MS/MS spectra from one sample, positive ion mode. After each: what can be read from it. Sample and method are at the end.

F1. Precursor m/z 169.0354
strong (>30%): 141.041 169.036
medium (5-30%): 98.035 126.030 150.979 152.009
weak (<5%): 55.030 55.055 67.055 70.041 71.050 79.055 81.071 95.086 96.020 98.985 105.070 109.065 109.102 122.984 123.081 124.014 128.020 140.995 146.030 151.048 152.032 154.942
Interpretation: Likely Uric acid, O=c1[nH]c(=O)c2[nH]c(O)nc2[nH]1 (C5H4N4O3, [M+H]+). Likely class: Imidazopyrimidines. RT 0.4 min.
Structure candidates for C5H4N4O3 [M+H]+, most likely first: Uric acid, O=c1[nH]c(=O)c2[nH]c(O)nc2[nH]1, p=86% | 2,4-dihydro-1H-pyrazolo[4,3-d]pyrimidine-3,5,7-trione, O=c1[nH]c(=O)c2[nH][nH]c(=O)c2[nH]1, p=4% | not listed, p=10%
Peaks: m/z 55.030 C2H3N2+ | m/z 96.020 C3H2N3O+ | m/z 98.035 C3H4N3O+ | m/z 124.014 C4H2N3O2+ | m/z 126.030 C4H4N3O2+ | m/z 141.041 C4H5N4O2+ | m/z 169.036 precursor

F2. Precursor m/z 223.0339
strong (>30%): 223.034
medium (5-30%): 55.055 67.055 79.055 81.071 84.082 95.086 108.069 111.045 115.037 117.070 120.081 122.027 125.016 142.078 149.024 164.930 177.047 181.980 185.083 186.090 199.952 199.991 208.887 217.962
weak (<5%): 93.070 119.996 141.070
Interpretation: No formula scored well. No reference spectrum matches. RT 0.4 min.

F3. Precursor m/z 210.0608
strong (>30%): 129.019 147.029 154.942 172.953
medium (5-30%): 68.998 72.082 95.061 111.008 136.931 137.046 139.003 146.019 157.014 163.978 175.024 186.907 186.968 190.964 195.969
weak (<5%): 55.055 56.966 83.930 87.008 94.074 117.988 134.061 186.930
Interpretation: Ion formula C6H12NO7+; adduct and structure open. This scan alone may not settle the call. Much of the strong signal is not assigned to this ion. RT 0.4 min.

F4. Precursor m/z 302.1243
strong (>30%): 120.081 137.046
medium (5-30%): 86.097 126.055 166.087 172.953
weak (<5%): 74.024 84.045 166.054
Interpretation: By mass alone: 126.055 C6H8NO2+, 120.081 C8H10N+, 86.097 C5H12N+. Commonly read as 120.081 (phenylalanine immonium), though other structures fit. Ranked ion formulas (unconfirmed): C14H24NO2S2+ (score 0.13, explains 77%). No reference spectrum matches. RT 0.4 min.

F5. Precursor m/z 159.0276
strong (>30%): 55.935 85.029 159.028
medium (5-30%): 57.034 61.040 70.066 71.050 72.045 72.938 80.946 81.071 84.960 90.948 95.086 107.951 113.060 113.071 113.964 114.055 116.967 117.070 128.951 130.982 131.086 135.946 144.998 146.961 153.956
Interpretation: Reads as inorganic or metal-containing ion. This scan alone may not settle the call. RT 0.5 min.

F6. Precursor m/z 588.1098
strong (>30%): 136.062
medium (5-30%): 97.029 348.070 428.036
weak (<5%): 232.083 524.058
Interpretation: Likely CCOC1OC(COP(=O)(O)OP(=O)(O)OCC2OC(n3cnc4c(N)ncnc43)C(O)C2O)C(O)C1O or a close isomer (C17H27N5O14P2, [M+H]+). Likely class: Purine nucleotides. RT 0.5 min.
Structure candidates for C17H27N5O14P2 [M+H]+, most likely first: CCOC1OC(COP(=O)(O)OP(=O)(O)OCC2OC(n3cnc4c(N)ncnc43)C(O)C2O)C(O)C1O, p=70% | not listed, p=30%
Peaks: m/z 97.029 C5H5O2+

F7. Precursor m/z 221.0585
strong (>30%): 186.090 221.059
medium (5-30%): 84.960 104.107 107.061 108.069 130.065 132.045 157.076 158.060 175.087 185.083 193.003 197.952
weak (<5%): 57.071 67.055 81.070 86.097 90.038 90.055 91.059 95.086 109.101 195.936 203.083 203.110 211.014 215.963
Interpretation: Ion formula probably C10H10ClN4+. RT 0.5 min.
Peaks: m/z 67.055 C5H7+ | m/z 81.070 C6H9+ | m/z 107.061 C6H7N2+ | m/z 108.069 C6H8N2+• | m/z 130.065 C9H8N+ | m/z 157.076 C10H9N2+ | m/z 158.060 C8H6N4+• | m/z 185.083 C10H9N4+ | m/z 186.090 C10H10N4+• | m/z 221.059 precursor

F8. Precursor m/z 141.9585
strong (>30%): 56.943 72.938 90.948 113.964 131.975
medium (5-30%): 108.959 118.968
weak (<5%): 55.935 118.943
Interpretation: Reads as inorganic or metal-containing ion. RT 0.5 min.

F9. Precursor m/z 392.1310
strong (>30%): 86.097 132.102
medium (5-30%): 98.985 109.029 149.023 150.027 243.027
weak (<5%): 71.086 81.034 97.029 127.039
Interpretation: By mass alone: 109.029 C6H5O2+, 86.097 C5H12N+. Commonly read as 86.097 (leucine or isoleucine immonium), though other structures fit. Ranked ion formulas (unconfirmed): C17H23NNaO8+ (score 0.19, explains 89%). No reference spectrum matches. RT 0.5 min.

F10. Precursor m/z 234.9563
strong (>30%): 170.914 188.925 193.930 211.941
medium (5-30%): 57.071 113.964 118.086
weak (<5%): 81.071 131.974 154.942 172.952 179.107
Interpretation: Reads as inorganic or metal-containing ion. RT 0.5 min.

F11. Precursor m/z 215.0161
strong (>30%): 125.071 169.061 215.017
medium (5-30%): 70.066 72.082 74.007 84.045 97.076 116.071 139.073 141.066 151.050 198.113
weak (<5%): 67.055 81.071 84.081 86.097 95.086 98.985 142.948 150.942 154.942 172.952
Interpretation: No formula scored well. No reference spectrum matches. RT 0.5 min.

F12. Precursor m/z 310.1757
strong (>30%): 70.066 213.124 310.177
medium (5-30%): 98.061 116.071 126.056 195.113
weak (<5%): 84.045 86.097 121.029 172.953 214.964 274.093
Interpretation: Likely Pro-Pro-Pro, O=C(O)C1CCCN1C(=O)C1CCCN1C(=O)C1CCCN1 or a close isomer (C15H23N3O4, [M+H]+). Likely class: Polypeptides. RT 0.5 min.
Structure candidates for C15H23N3O4 [M+H]+, most likely first: Pro-Pro-Pro, O=C(O)C1CCCN1C(=O)C1CCCN1C(=O)C1CCCN1, p=78% | not listed, p=22%
Peaks: m/z 70.066 C4H8N+ | m/z 86.097 C5H12N+ | m/z 98.061 C5H8NO+ | m/z 116.071 C5H10NO2+ | m/z 126.056 C6H8NO2+ | m/z 195.113 C10H15N2O2+ | m/z 213.124 C10H17N2O3+ | m/z 310.177 precursor

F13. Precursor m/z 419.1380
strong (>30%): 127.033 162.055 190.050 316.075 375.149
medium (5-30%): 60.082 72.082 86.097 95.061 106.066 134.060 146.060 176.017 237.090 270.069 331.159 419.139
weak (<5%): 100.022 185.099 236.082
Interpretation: By mass alone: 106.066 C7H8N+, 95.061 C5H7N2+, 86.097 C5H12N+, 72.082 C4H10N+, 60.082 C3H10N+. No formula scored well. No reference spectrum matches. RT 0.5 min.

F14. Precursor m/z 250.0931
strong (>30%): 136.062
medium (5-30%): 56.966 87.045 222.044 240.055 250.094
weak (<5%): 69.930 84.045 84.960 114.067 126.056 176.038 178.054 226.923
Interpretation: Ion formula probably C10H12N5O3+. Another ion of the same compound would help confirm this. RT 0.5 min.
Peaks: m/z 87.045 C4H7O2+ | m/z 114.067 C4H8N3O+ | m/z 136.062 C5H6N5+ | m/z 250.094 precursor

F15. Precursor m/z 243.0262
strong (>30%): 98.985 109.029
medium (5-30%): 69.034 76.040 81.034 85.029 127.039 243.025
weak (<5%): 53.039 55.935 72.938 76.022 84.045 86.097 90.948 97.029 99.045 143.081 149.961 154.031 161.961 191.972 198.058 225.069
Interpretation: Tentatively Glucose 6-phosphate, O=P(O)(O)OCC1OC(O)C(O)C(O)C1O or a related isomer (C6H13O9P, [M+H-H2O]+). Likely class: Organooxygen compounds. RT 0.6 min.
Structure candidates, most likely first: Glucose 6-phosphate, O=P(O)(O)OCC1OC(O)C(O)C(O)C1O as [M+H-H2O]+, p=13% | O=P1(O)OCC2OC(O)C(O)C(O)C2O1 as [M+H]+, p=5% | not listed, p=82%
Peaks: m/z 69.034 C4H5O+ | m/z 81.034 C5H5O+ | m/z 85.029 C4H5O2+ | m/z 97.029 C5H5O2+ | m/z 98.985 H4O4P+ | m/z 99.045 C5H7O2+ | m/z 109.029 C6H5O2+ | m/z 127.039 C6H7O3+ | m/z 243.025 precursor

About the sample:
Source: Mus musculus
Instrument: Q Exactive Plus
Latitude and longitude as deposited: 35.19 N, 97.44 W
Treatment: uninfected control
Health: healthy
Material: lung tissue
Extract: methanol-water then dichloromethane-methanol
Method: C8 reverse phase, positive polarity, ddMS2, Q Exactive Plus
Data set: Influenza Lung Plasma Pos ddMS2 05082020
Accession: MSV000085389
